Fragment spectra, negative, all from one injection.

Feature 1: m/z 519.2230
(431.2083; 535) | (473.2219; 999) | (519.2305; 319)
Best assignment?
Tentative composition C27H35O10-.

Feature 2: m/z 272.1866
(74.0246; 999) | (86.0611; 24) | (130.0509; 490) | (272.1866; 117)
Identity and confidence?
A weak lead: FA 12:0;O amide of glycine, C14H27NO4, [M-H]-.
Peak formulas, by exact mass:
- m/z 272.1866 precursor
- m/z 130.0509 C5H8NO3-
- m/z 74.0246 C2H4NO2-

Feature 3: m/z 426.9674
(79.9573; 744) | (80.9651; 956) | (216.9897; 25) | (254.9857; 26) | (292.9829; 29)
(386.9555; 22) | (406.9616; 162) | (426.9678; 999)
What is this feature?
Likely inorganic or metal-containing ion.

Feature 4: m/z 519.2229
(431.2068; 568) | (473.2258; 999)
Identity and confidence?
Tentative composition C27H35O10-. Much of the strong signal is not assigned to this ion.

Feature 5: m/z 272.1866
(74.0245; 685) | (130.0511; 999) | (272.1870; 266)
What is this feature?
A weak lead: FA 12:0;O amide of glycine, C14H27NO4, [M-H]-.
Peak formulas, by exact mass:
- m/z 272.1870 precursor
- m/z 130.0511 C5H8NO3-
- m/z 74.0245 C2H4NO2-

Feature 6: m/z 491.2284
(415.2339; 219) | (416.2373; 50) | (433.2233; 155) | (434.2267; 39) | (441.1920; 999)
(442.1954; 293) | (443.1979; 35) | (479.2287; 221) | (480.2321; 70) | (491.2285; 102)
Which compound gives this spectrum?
Tentative composition C26H35O9-. A better scan would help confirm this.
Peak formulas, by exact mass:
- m/z 491.2285 precursor
- m/z 441.1920 C25H29O7-
- m/z 433.2233 C24H33O7-

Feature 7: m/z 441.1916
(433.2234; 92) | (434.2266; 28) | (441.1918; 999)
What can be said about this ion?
Composition C25H29O7-; not identified further. A better scan would help confirm this.

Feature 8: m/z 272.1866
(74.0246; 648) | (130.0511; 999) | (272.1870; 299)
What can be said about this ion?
A weak lead: FA 12:0;O amide of glycine, C14H27NO4, [M-H]-.
Peak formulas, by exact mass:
- m/z 272.1870 precursor
- m/z 130.0511 C5H8NO3-
- m/z 74.0246 C2H4NO2-
